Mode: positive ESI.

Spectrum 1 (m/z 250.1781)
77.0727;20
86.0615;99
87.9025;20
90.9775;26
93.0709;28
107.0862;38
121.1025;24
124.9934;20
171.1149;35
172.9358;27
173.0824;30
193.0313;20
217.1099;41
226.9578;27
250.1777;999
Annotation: Ion formula C13H25NNaO2+; adduct and structure open. Another ion of the same compound would help confirm this. Retention time: 4.1 min.

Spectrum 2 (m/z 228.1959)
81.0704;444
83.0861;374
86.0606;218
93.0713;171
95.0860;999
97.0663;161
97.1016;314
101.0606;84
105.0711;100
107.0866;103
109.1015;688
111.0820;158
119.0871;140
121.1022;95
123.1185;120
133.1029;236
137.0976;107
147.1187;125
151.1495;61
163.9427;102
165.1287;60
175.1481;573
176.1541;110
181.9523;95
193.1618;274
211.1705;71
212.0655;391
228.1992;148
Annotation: Likely 1-(heptan-2-ylamino)cyclopentane-1-carboxylic acid, CCCCCC(C)NC1(C(=O)O)CCCC1 (C13H25NO2, [M+H]+). This scan alone may not settle the call. Retention time: 4.1 min.
Chance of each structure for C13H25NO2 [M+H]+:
  1-(heptan-2-ylamino)cyclopentane-1-carboxylic acid, CCCCCC(C)NC1(C(=O)O)CCCC1 (77%)
  none of these (23%)
Annotated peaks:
  m/z 81.0704 C6H9+ loss of C7H17NO2
  m/z 83.0861 C6H11+ loss of C7H15NO2
  m/z 86.0606 C4H8NO+ loss of C9H18O
  m/z 95.0860 C7H11+ loss of C6H15NO2
  m/z 97.1016 C7H13+ loss of C6H13NO2
  m/z 101.0606 C5H9O2+ loss of C8H17N
  m/z 105.0711 C8H9+ loss of C5H17NO2
  m/z 107.0866 C8H11+ loss of C5H15NO2
  m/z 109.1015 C8H13+ loss of C5H13NO2
  m/z 121.1022 C9H13+ loss of C4H13NO2
  m/z 151.1495 C11H19+ loss of C2H7NO2
  m/z 165.1287 C11H17O+ loss of C2H9NO
  m/z 175.1481 C13H19+ loss of 2 H2O + NH3
  m/z 211.1705 C13H23O2+ loss of NH3

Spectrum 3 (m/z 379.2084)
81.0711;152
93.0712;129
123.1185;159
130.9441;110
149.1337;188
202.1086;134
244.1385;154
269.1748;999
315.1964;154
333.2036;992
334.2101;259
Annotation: Precursor loses CH2O2 to 333.2036. Ranked ion formulas (unconfirmed): C16H31N2O8+ (score 0.14, explains 45%). Retention time: 4.1 min.

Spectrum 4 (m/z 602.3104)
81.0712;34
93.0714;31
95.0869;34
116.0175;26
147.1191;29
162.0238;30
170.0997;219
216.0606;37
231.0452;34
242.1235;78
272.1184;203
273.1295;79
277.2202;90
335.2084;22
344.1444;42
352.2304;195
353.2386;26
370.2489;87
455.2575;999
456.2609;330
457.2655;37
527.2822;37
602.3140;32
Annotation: Best ion formula, uncertain: C28H48N3O9S+. Likely class: Carboxylic acids and derivatives. Another ion of the same compound would help confirm this. Retention time: 4.1 min.
Annotated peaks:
  m/z 170.0997 C9H16NS+
  m/z 242.1235 C8H20NO7+
  m/z 272.1184 C18H14N3+
  m/z 273.1295 C8H21N2O8+
  m/z 277.2202 C15H33O2S+
  m/z 352.2304 C20H34NO2S+
  m/z 370.2489 C22H32N3O2+
  m/z 455.2575 C23H39N2O5S+ loss of C5H9NO4
  m/z 602.3140 C28H48N3O9S+ (precursor)

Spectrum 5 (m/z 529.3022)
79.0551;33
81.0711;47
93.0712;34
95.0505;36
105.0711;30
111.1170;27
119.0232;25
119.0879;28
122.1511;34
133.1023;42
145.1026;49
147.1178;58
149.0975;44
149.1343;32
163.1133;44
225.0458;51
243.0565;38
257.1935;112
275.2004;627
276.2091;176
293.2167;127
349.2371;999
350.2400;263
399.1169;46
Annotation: Best ion formula, uncertain: C27H45O10+. Another ion of the same compound would help confirm this. Retention time: 4.1 min.

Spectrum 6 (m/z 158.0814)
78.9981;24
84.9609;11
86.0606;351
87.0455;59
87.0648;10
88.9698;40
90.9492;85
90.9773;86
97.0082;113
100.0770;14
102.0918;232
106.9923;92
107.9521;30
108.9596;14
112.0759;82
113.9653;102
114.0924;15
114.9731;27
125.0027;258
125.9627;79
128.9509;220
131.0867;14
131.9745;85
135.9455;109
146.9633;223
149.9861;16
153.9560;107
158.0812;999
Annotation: Ion formula C7H12NO3+; adduct and structure open. Another ion of the same compound would help confirm this. Retention time: 4.1 min.

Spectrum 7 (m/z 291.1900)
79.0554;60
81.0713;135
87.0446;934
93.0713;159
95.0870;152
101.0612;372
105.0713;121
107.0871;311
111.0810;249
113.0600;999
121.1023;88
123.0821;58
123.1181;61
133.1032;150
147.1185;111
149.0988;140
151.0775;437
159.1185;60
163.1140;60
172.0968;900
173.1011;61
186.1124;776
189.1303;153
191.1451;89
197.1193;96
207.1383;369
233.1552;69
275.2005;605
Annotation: Fragments with one fitting formula: 172.0968 C8H14NO3+, 113.0600 C6H9O2+, 87.0446 C4H7O2+. Retention time: 4.1 min.

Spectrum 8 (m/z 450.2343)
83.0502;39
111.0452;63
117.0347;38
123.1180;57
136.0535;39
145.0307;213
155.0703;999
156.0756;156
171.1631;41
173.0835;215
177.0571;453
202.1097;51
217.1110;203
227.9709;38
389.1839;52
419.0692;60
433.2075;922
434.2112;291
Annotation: Best ion formula, uncertain: C20H36NO10+. Retention time: 4.2 min.
Annotated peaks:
  m/z 111.0452 C6H7O2+
  m/z 123.1180 C9H15+
  m/z 155.0703 C8H11O3+
  m/z 173.0835 C11H11NO+•
  m/z 177.0571 C13H7N+•
  m/z 217.1110 C13H15NO2+•
  m/z 433.2075 C20H33O10+ loss of NH3

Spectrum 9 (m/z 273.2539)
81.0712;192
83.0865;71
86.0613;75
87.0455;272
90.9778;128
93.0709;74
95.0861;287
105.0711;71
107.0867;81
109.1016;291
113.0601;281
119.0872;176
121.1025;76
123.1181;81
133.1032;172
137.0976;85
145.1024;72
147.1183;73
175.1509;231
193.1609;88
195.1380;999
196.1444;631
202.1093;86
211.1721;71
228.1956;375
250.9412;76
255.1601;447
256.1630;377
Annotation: Precursor loses C2H7N to 228.1956. Fragments with one fitting formula: 109.1016 C8H13+, 95.0861 C7H11+. Retention time: 4.2 min.

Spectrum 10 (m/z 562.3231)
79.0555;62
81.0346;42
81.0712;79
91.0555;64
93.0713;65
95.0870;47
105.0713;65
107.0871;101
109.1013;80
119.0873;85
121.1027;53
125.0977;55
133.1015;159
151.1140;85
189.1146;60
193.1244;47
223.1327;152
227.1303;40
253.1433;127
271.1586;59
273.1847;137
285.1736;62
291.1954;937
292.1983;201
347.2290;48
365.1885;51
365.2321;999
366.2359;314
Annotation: Best ion formula, uncertain: C27H48NO11+. Retention time: 4.2 min.
Annotated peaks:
  m/z 81.0346 C5H5O+
  m/z 109.1013 C8H13+
  m/z 133.1015 C10H13+
  m/z 223.1327 C13H19O3+
  m/z 253.1433 C14H21O4+
  m/z 273.1847 C18H25O2+
  m/z 291.1954 C18H27O3+
  m/z 365.2321 C21H33O5+ loss of C6H15NO6

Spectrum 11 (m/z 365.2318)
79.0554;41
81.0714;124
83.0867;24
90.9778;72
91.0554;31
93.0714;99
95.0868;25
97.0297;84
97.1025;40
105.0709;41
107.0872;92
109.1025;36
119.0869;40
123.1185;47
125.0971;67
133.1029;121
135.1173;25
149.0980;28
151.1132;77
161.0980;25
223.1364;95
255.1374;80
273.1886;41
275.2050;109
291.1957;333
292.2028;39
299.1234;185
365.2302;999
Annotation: Fragments with one fitting formula: 135.1173 C10H15+. Retention time: 4.2 min.

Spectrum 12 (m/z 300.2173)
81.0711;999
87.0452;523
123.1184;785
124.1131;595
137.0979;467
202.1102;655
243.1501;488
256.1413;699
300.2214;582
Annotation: Best ion formula, uncertain: C16H30NO4+. This scan alone may not settle the call. Retention time: 4.2 min.

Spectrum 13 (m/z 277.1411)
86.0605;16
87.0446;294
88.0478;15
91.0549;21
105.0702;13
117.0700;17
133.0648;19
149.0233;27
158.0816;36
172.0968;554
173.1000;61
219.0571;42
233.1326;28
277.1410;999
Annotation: Best ion formula, uncertain: C14H22NaO4+. Another ion of the same compound would help confirm this. Retention time: 4.2 min.

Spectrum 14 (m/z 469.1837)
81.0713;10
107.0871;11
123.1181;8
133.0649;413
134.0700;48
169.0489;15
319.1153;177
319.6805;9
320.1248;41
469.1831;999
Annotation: Best ion formula, uncertain: C24H30NaO8+. Retention time: 4.2 min.
Annotated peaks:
  m/z 133.0649 C9H9O+
  m/z 319.1153 C15H20NaO6+ loss of C9H10O2
  m/z 469.1831 C24H30NaO8+ (precursor)

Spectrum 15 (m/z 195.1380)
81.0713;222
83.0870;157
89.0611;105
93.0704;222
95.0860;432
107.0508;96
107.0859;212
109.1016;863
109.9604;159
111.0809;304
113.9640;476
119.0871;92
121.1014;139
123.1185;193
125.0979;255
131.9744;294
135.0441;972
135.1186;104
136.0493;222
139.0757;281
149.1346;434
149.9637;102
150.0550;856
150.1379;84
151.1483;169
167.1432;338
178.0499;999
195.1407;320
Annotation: Ion C12H19O2+, likely [M+H]+ of C12H18O2; structure open. Retention time: 4.2 min.

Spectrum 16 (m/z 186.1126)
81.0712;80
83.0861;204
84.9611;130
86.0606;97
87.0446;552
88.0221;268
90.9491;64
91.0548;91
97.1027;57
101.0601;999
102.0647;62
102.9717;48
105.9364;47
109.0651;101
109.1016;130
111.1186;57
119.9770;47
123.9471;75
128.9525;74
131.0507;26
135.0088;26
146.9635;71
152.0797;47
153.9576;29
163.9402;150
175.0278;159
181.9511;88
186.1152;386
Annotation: Best ion formula, uncertain: C9H16NO3+. Retention time: 4.2 min.
Annotated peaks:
  m/z 83.0861 C6H11+ loss of C3H5NO3
  m/z 86.0606 C4H8NO+ loss of C5H8O2
  m/z 87.0446 C4H7O2+ loss of C5H9NO
  m/z 91.0548 C7H7+ loss of C2H9NO3
  m/z 101.0601 C5H9O2+ loss of C4H7NO
  m/z 109.0651 C7H9O+ loss of C2H7NO2
  m/z 109.1016 C8H13+ loss of CH3NO3

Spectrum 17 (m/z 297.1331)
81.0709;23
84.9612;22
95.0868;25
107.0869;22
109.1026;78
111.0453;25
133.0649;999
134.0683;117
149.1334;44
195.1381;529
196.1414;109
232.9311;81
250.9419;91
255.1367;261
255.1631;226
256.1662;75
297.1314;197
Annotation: Ion C15H21O6+, likely [M+H]+ of C15H20O6; structure open. Retention time: 4.2 min.
Annotated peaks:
  m/z 133.0649 C9H9O+ loss of C6H12O5
  m/z 149.1334 C11H17+ loss of C4H4O6
  m/z 195.1381 C12H19O2+ loss of C3H2O4
  m/z 297.1314 C15H21O6+ (precursor)

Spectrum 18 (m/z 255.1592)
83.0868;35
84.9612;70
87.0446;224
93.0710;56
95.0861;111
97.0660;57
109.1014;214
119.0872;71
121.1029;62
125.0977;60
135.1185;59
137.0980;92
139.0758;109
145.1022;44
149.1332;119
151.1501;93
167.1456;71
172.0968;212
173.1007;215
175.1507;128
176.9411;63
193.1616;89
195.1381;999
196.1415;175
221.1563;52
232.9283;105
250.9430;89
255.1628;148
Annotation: Ion C14H23O4+, likely [M+H]+ of C14H22O4; structure open. Retention time: 4.3 min.
Annotated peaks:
  m/z 87.0446 C4H7O2+ loss of C10H16O2
  m/z 93.0710 C7H9+ loss of C7H14O4
  m/z 95.0861 C7H11+ loss of C7H12O4
  m/z 97.0660 C6H9O+ loss of C8H14O3
  m/z 109.1014 C8H13+ loss of C6H10O4
  m/z 139.0758 C8H11O2+ loss of C6H12O2
  m/z 145.1022 C11H13+ loss of C3H10O4
  m/z 149.1332 C11H17+ loss of C3H6O4
  m/z 195.1381 C12H19O2+ loss of C2H4O2

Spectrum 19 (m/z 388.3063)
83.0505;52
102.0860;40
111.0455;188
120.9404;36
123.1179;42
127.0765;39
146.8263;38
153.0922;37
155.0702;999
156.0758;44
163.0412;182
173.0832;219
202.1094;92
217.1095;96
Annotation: Best ion formula, uncertain: C21H42NO5+. This scan alone may not settle the call. Retention time: 4.3 min.
Annotated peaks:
  m/z 123.1179 C9H15+
  m/z 155.0702 C8H11O3+

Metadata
Source: Zea mays
Instrument: Q-Exactive
Study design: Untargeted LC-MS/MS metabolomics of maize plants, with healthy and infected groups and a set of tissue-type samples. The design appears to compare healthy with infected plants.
Method: Q-Exactive LC-MS/MS
Health: healthy
Project: 3D-Maize I
